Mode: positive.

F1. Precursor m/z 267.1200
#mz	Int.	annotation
59.0498	7	C3H7O+
72.0812	10
73.0291	7	C3H5O2+
81.0705	17	C6H9+
87.0447	7	C4H7O2+
95.0859	10	C7H11+
97.0654	18	C6H9O+
101.0606	29	C5H9O2+
111.0441	100	C6H7O2+
112.0483	10
115.0752	47	C6H11O2+
116.0797	10
123.0816	7
123.1178	8	C9H15+
129.0546	47	C6H9O3+
136.0630	7
143.0703	64	C7H11O3+
144.0750	8
155.0703	45	C8H11O3+
161.0807	71	C7H13O4+
164.0178	7
169.0487	6	C8H9O4+ (loss of C4H11NaO)
172.0986	18
173.0808	38	C8H13O4+ (loss of C4H7NaO)
186.1131	32
187.0965	65	C9H15O4+ (loss of C3H5NaO)
188.1019	9
197.0810	96	C10H13O4+ (loss of C2H7NaO)
217.1071	100	C10H17O5+ (loss of C2H3Na)
218.1138	22
220.9056	34
221.9075	9
226.9565	7
244.9662	7
249.1362	8
267.1240	40
Best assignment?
Tentative composition C12H20NaO5+. Another ion of the same compound would help confirm this. (p = 0.83). Retention 2.4 min.

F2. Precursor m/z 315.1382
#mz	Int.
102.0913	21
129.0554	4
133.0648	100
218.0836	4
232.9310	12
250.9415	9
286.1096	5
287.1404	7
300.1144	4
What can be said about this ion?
Candidate ion formulas, none certain: C14H23N2O4S+ (score 0.17, explains 75%). Retention 2.4 min.

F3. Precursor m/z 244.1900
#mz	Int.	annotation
84.0808	42	C5H10N+
86.0964	24	C5H12N+
87.0450	12	C4H7O2+
101.0602	6	C5H9O2+
102.0913	56	C5H12NO+
109.0659	14	C7H9O+
121.1021	5	C9H13+
123.0816	7
130.0863	100	C6H12NO2+
131.0913	4
163.0031	8
167.1096	4
169.0880	18
172.0985	5
204.9304	6
What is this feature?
C13H26NO3+; most likely C13H25NO3 as [M+H]+. No structure assigned. Likely class: Carboxylic acids and derivatives. (p = 0.77). Retention 2.4 min.

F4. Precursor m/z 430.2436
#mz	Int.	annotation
81.0699	8	C6H9+
84.0808	7	C5H10N+ tetrahydropyridinium (piperidine type)
99.0439	5	C5H7O2+
102.0912	8	C5H12NO+
115.0389	12	C5H7O3+
123.1167	27	C9H15+
159.0650	26	C7H11O4+
176.0917	4	C7H14NO4+
216.1228	100	C10H18NO4+
217.1262	13
430.2432	25	C21H36NO8+ (precursor)
Annotation?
[M+H]+ of C21H35NO8, probably COC(=O)CCC(=O)OCCN1C(C)(C)CC(OC(=O)CCC(=O)OC)CC1(C)C. Likely class: Carboxylic acids and derivatives. (p = 0.78). Retention 2.4 min.
Chance of each structure for C21H35NO8 [M+H]+: COC(=O)CCC(=O)OCCN1C(C)(C)CC(OC(=O)CCC(=O)OC)CC1(C)C 0.78; none of these 0.22

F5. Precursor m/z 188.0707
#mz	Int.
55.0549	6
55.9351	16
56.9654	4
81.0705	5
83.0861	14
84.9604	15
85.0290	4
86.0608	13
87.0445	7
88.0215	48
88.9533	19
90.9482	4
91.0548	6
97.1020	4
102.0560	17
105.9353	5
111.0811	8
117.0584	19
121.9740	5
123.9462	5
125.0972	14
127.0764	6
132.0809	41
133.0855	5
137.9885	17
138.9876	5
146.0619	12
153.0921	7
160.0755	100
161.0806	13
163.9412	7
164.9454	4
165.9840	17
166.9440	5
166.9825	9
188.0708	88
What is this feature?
The ion is C11H10NO2+. Retention 2.4 min.

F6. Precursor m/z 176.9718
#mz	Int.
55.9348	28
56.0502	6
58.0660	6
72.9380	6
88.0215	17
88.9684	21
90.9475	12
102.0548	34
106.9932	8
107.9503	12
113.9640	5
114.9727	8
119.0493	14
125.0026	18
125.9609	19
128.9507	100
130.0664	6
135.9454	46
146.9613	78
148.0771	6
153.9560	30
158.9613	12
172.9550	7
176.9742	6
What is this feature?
Likely inorganic or metal-containing ion. (p = 0.80). Retention 2.5 min.

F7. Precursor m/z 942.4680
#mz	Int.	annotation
83.0608	5	C4H7N2+
110.0713	100	C5H8N3+
130.0664	5
159.0916	38	C10H11N2+
165.0791	7
169.0783	6
195.0906	6	C13H11N2+
256.3018	4
296.1497	35
297.1564	4
306.1242	23
307.1257	5
324.1454	30
325.1534	6
498.9572	4
606.4540	4
853.1346	5
Best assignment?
Tentatively CC(C)CC(NC(=O)C(CC(C)C)NC(=O)C(CO)NC(=O)C(C)NC(=O)C(CO)NC(=O)C(CCC(=O)O)NC(=O)C(Cc1c[nH]c2ccccc12)NC(=O)C(N)Cc1cnc[nH]1)C(=O)O or a related isomer (C43H63N11O13, [M+H]+). (p = 0.66). Retention 2.5 min.
Chance of each structure for C43H63N11O13 [M+H]+: CC(C)CC(NC(=O)C(CC(C)C)NC(=O)C(CO)NC(=O)C(C)NC(=O)C(CO)NC(=O)C(CCC(=O)O)NC(=O)C(Cc1c[nH]c2ccccc12)NC(=O)C(N)Cc1cnc[nH]1)C(=O)O 0.66; none of these 0.34

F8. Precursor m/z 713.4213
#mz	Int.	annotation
81.0703	6	C6H9+
84.0808	25	C5H10N+
102.0919	6	C5H12NO+
123.1167	29	C9H15+
152.0723	5
159.0674	20	C10H9NO+•
166.1607	7
202.1097	6
216.1228	100	C10H18NO4+
217.1296	5
298.1996	22	C16H28NO4+
713.4312	4
What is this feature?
Tentative composition C36H61N2O12+. (p = 0.67). Retention 2.5 min.

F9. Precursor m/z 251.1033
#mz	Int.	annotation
59.0495	19	C3H7O+
60.0447	16	C2H6NO+
88.0400	10	C3H6NO2+
94.0650	41	C6H8N+
102.0549	100	C4H8NO2+
103.0589	6
113.0231	21	C5H5O3+
130.0498	46	C5H8NO3+
136.0775	9
146.0600	37	C9H8NO+
158.0467	15	C9H6N2O+•
174.0549	29	C10H8NO2+ (loss of C2H7NO2)
206.0841	15
Which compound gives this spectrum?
Tentatively methyl 4-(2-aminophenyl)-2-formamido-4-oxobutanoate, COC(=O)C(CC(=O)c1ccccc1N)NC=O or a related isomer (C12H14N2O4, [M+H]+). Likely class: Carboxylic acids and derivatives. (p = 0.51). Retention 2.5 min.
Chance of each structure for C12H14N2O4 [M+H]+: methyl 4-(2-aminophenyl)-2-formamido-4-oxobutanoate, COC(=O)C(CC(=O)c1ccccc1N)NC=O 0.34; none of these 0.66

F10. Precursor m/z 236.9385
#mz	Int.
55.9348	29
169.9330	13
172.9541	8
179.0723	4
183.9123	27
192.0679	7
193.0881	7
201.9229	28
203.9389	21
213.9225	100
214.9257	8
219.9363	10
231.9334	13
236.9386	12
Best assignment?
Likely inorganic or metal-containing ion. (p = 0.80). Retention 2.5 min.

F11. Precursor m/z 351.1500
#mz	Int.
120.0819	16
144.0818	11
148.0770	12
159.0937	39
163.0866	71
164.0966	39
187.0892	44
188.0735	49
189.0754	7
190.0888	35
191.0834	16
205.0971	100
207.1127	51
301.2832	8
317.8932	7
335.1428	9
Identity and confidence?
By mass alone: 144.0818 C10H10N+, 120.0819 C8H10N+. Often a marker: 120.0819 (phenylalanine immonium); isomers are possible. Retention 2.5 min.

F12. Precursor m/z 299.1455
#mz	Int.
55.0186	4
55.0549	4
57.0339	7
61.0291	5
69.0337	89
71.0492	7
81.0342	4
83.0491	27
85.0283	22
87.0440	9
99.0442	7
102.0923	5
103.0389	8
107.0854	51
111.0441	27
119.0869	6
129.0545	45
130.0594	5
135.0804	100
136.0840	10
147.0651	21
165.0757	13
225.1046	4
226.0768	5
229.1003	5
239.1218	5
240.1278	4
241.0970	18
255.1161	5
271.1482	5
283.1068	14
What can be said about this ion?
By mass alone: 107.0854 C8H11+, 103.0389 C4H7O3+, 87.0440 C4H7O2+, 85.0283 C4H5O2+, 61.0291 C2H5O2+, 57.0339 C3H5O+. Candidate ion formulas, none certain: C10H23N2O8+ (score 0.09, explains 88%). Retention 2.5 min.

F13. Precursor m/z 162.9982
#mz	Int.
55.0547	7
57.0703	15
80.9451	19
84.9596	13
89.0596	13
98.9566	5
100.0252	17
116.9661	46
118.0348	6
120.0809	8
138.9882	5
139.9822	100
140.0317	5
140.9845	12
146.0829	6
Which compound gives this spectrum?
Likely inorganic or metal-containing ion. (p = 0.80). Retention 2.5 min.

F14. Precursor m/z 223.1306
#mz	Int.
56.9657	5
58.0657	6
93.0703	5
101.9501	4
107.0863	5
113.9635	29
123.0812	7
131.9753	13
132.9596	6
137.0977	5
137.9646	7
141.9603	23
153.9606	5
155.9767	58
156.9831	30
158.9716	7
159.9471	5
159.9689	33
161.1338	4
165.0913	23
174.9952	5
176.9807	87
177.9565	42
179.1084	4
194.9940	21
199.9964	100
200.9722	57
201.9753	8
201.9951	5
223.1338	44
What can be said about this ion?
Likely inorganic or metal-containing ion. (p = 0.80). Retention 2.5 min.

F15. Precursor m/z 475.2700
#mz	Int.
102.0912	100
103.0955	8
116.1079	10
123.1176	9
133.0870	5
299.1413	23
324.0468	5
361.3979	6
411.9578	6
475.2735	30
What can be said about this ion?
By mass alone: 123.1176 C9H15+, 116.1079 C6H14NO+. Retention 2.5 min.

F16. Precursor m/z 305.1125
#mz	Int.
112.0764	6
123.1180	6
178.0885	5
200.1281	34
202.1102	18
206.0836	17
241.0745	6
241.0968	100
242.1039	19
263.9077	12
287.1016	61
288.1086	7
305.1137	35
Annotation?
Precursor loses H2O to 287.1016, CH2O2 + H2O to 241.0968. By mass alone: 112.0764 C6H10NO+. Retention 2.5 min.

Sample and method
Species: Homo sapiens
Instrument: Q Exactive
Preparation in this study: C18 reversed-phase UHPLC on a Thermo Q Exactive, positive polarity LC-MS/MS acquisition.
Material: blood plasma
Method: C18 RP-UHPLC, positive mode, Q Exactive
Data set: ONR HumanStudy
Tags: Sleep
Accession: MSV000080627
